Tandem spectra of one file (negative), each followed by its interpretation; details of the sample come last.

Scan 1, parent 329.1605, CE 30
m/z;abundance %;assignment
329.1625;33;precursor
311.2237;21;
87.0088;22;C3H3O3-
81.9571;17;
78.0567;16;
65.0051;17;
61.9884;28;
59.0139;100;C2H3O2-
58.9029;17;
Assignment: Ion formula C16H25O7-; adduct and structure open. A better scan would help confirm this. Confidence 0.96. The spectrum may be mixed. Eluted at 0.7 min.

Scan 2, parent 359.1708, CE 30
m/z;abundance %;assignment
97.0985;13;
61.9883;39;
59.0138;100;C2H3O2-
Assignment: Ion formula probably C17H27O8-. Confidence 0.64. The spectrum may be mixed. Eluted at 0.7 min.

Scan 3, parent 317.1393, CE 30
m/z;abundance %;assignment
284.9764;25;
273.1504;36;C17H21O3-
270.7792;11;
238.8568;13;
229.1597;100;C16H21O-
167.1846;12;
99.0454;20;C5H7O2-
61.9884;34;
59.0139;74;C2H3O2-
57.0348;13;C3H5O-
Assignment: Ion formula probably C18H21O5-. A better scan would help confirm this. Confidence 0.83. The spectrum may be mixed. Eluted at 0.7 min.

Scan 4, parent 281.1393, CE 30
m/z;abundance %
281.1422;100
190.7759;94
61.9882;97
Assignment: Ion formula probably C15H21O5-. A better scan would help confirm this. The spectrum may be mixed. Eluted at 0.7 min.

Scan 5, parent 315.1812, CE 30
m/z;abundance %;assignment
315.1815;32;precursor
297.2441;16;
207.0691;14;
136.9490;14;
118.0849;14;
114.8709;14;
111.0443;20;C6H7O2-
105.9408;14;
87.0087;16;C3H3O3-
59.0139;100;C2H3O2-
Assignment: Ion formula C16H27O6-; adduct and structure open. A better scan would help confirm this. Confidence 0.97. The spectrum may be mixed. Eluted at 0.7 min.

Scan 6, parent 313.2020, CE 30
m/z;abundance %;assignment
281.1172;18;
256.8590;18;
197.0058;18;
61.9883;21;
59.0139;100;C2H3O2-
52.9182;20;
Assignment: Ion formula C17H29O5-; adduct and structure open. A better scan would help confirm this. Confidence 0.97. The spectrum may be mixed. Eluted at 0.7 min.

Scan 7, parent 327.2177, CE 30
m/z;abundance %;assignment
61.9883;35;
59.0139;100;C2H3O2-
54.0347;26;
Assignment: Ion formula C18H31O5-; adduct and structure open. A better scan would help confirm this. Confidence 0.95. The spectrum may be mixed. Eluted at 0.7 min.

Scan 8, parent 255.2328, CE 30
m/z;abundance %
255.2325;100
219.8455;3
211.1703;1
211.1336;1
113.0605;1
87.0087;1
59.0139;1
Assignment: C16H31O2-; most likely C16H32O2 as [M-H]-. No structure assigned. Eluted at 0.7 min.

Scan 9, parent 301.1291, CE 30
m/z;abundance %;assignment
284.9945;19;
282.9970;15;
171.1195;9;
93.1299;9;
80.9652;16;
61.9883;15;
59.0139;100;C2H3O2-
Assignment: Ion formula probably C14H21O7-. A better scan would help confirm this. Confidence 0.88. The spectrum may be mixed. Eluted at 0.7 min.

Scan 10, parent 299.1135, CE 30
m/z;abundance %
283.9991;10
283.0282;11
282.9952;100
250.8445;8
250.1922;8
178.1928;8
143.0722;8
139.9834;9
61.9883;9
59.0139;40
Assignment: Ion formula probably C14H19O7-. This ion alone may not settle the call. The spectrum may be mixed. Eluted at 0.7 min.

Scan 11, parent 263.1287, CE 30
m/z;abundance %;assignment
213.1604;32;
193.1243;65;C12H17O2-
146.9664;57;
109.9100;36;
87.0455;100;C4H7O2-
72.0249;32;
61.9884;61;
59.0139;93;C2H3O2-
Assignment: Ion formula C15H19O4-; adduct and structure open. A better scan would help confirm this. Confidence 0.98. The spectrum may be mixed. Eluted at 0.7 min.

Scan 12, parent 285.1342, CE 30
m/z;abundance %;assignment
209.8228;11;
107.0508;13;C7H7O-
82.0528;12;
59.0139;100;C2H3O2-
57.9999;14;
56.0516;11;
Assignment: Ion formula probably C14H21O6-. Confidence 0.70. The spectrum may be mixed. Eluted at 0.7 min.

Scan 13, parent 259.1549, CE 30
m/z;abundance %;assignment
155.0687;19;
145.1302;17;
99.0452;21;C5H7O2-
87.0087;59;C3H3O3-
59.0138;100;C2H3O2-
Assignment: C13H23O5-; most likely C13H24O5 as [M-H]-. No structure assigned. Confidence 0.75. The spectrum may be mixed. Eluted at 0.7 min.

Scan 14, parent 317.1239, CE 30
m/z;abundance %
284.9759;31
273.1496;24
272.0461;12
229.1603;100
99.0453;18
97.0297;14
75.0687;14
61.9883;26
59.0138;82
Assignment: Ion formula C14H21O8-; adduct and structure open. A better scan would help confirm this. Some main peaks are unassigned, so the spectrum may be mixed. The spectrum may be mixed. Eluted at 0.7 min.

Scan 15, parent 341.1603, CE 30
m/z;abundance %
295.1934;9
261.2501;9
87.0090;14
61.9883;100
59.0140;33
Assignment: Ion formula probably C17H25O7-. A better scan would help confirm this. Some main peaks are unassigned, so the spectrum may be mixed. The spectrum may be mixed. Eluted at 0.7 min.

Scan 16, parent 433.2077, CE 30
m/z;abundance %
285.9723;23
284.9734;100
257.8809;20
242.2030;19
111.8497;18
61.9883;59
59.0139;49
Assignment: Ion formula probably C20H33O10-. A better scan would help confirm this. Some main peaks are unassigned, so the spectrum may be mixed. The spectrum may be mixed. Eluted at 0.7 min.

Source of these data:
Species: Caenorhabditis elegans
MS platform: Thermo Orbitrap ID-X Tribrid
Sample metadata: material: whole worms (day 1 adults); medium: NGM plates with OP50, 51 mM NaCl; time: day 1 adult; genotype: osm-8(dr170) mutant; method: negative mode lipidomics, C18; sample source: C.Elegans tissue
Data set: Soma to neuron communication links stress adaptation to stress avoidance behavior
